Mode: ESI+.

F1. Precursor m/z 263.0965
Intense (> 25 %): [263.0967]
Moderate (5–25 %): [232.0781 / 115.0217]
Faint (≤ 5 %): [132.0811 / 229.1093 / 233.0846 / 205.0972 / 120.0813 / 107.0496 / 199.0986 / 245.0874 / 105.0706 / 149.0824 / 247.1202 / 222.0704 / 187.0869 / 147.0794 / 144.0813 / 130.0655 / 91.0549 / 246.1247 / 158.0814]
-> Neutral losses: H2O to 245.0874, H2S to 229.1093. Candidate ion formulas, none certain: C12H15N4OS+ (76% of fragment height). If right, neutral C12H14N4OS, [M+H]+. Assuming C12H15N4OS+: main product ions: 245.0874 C12H13N4S+, 229.1093 C12H13N4O+, 222.0704 C10H12N3OS+, 199.0986 C11H11N4+, 187.0869 C11H11N2O+, 149.0824 C7H9N4+, 144.0813 C10H10N+, 132.0811 C9H10N+, 130.0655 C9H8N+, 120.0813 C8H10N+, 115.0217 C5H7OS+, 107.0496 C7H7O+, 105.0706 C8H9+, 91.0549 C7H7+. Retention 141 s.

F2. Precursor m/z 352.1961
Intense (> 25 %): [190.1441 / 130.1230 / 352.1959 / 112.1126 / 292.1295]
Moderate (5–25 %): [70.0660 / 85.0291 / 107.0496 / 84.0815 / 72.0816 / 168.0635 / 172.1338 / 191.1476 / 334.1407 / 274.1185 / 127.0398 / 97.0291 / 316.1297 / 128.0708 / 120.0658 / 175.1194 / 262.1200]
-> Neutral losses: C6H10O5 to 190.1441, C6H12O6 to 172.1338. Fragments with one fitting formula: 172.1338 C9H18NO2+, 130.1230 C7H16NO+, 128.0708 C6H10NO2+, 127.0398 C6H7O3+, 120.0658 C4H10NO3+, 112.1126 C7H14N+, 107.0496 C7H7O+, 97.0291 C5H5O2+, 85.0291 C4H5O2+, 84.0815 C5H10N+. Possible markers: 84.0815 (lysine or pipecolate immonium). Candidate ion formulas, none certain: C15H30NO8+ (66% of fragment height). Retention 142 s.

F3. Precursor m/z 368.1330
Intense (> 25 %): [368.1331 [precursor] / 205.0709 [C8H13O6+] / 107.0497 [C7H7O+]]
Moderate (5–25 %): [263.0876 / 70.0656 [C4H8N+] / 154.0858 / 136.0130 / 127.0392 [C6H7O3+] / 84.0810 [C5H10N+] / 130.0501 [C5H8NO3+] / 85.0291 [C4H5O2+] / 206.0800 [C9H13NNaO3+] / 268.1181 [C13H18NO5+]]
Faint (≤ 5 %): [88.0396 [C3H6NO2+] / 148.0602 [C5H10NO4+] / 156.0770 / 98.0602 [C5H8NO+] / 185.0555 / 84.0448 [C4H6NO+] / 351.1593 / 97.0287 [C5H5O2+] / 207.1135]
-> Tentative composition C15H23NNaO8+. This ion alone may not settle the call. Confidence 0.60. Retention 144 s.

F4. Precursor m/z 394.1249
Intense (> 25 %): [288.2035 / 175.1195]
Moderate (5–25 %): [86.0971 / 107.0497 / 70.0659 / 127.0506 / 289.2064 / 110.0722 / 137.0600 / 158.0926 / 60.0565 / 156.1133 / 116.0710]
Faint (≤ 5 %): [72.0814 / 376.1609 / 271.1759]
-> Fragments with one fitting formula: 158.0926 C6H12N3O2+, 127.0506 C5H7N2O2+, 116.0710 C5H10NO2+, 110.0722 C5H8N3+, 107.0497 C7H7O+, 86.0971 C5H12N+, 70.0659 C4H8N+. Possible markers: 86.0971 (leucine or isoleucine immonium), 70.0659 (proline immonium). Retention 145 s.

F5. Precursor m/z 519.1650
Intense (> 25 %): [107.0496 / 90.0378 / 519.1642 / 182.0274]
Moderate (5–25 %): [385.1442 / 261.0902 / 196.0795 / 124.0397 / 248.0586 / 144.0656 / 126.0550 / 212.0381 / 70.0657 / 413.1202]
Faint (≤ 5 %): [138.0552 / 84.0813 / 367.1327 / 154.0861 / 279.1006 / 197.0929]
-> Fragments with one fitting formula: 124.0397 C6H6NO2+, 107.0496 C7H7O+, 70.0657 C4H8N+. Retention 147 s.

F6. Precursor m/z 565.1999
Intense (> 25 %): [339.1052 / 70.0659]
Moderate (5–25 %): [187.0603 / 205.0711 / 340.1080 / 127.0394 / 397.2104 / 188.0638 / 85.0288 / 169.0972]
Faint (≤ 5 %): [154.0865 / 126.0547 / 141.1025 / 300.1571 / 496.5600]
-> Fragments with one fitting formula: 127.0394 C6H7O3+, 85.0288 C4H5O2+. Retention 147 s.

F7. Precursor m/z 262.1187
Intense (> 25 %): [262.1195 [precursor] / 244.1083 [C13H14N3O2+] / 216.1119]
Moderate (5–25 %): [107.0496 [C7H7O+] / 162.0766 / 232.0778 / 245.0911 / 245.1124 / 215.1057 [C12H13N3O+•] / 148.0871 [C8H10N3+] / 157.0760 [C10H9N2+] / 60.0452 [C2H6NO+]]
Faint (≤ 5 %): [98.0972 [C6H12N+] / 226.0973 / 95.0610 [C5H7N2+] / 87.0448 [C4H7O2+] / 144.0658 [C6H10NO3+] / 217.1176 / 156.1023 / 115.0219 / 86.0611 [C4H8NO+] / 98.0605 [C5H8NO+]]
-> Ion C13H16N3O3+, likely [M+H]+ of C13H15N3O3; structure open. Confidence 0.77. Retention 148 s.
Possible structures for C13H15N3O3 [M+H]+ (probability): O=C(O)C(Cc1cnc[nH]1)NCc1ccccc1O 10% | O=C(O)C(Cc1cnc[nH]1)NCc1ccc(O)cc1 3% | something else 87%

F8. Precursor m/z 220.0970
Intense (> 25 %): [220.0970 [precursor] / 175.0872 / 158.0600 [C10H8NO+]]
Moderate (5–25 %): [130.0655 [C9H8N+] / 157.0647 [C11H9O+] / 132.0448 [C8H6NO+] / 151.0394 [C8H7O3+] / 203.0832 / 157.0763 / 192.1023 [C11H14NO2+] / 90.0557 [C3H8NO2+] / 129.0702 [C10H9+]]
Faint (≤ 5 %): [70.0658 [C4H8N+] / 107.0496 [C7H7O+] / 205.1591 / 121.0654 [C8H9O+] / 202.0864 [C12H12NO2+] / 74.0608 [C3H8NO+] / 149.0604 [C9H9O2+] / 192.0660 [C10H10NO3+] / 202.1437 / 204.0651]
-> Tentative composition C12H14NO3+. Confidence 0.79. Retention 150 s.

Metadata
Organism: Cyrtopodium glutiniferum
Acquired on: Q Exactive Plus
Preparation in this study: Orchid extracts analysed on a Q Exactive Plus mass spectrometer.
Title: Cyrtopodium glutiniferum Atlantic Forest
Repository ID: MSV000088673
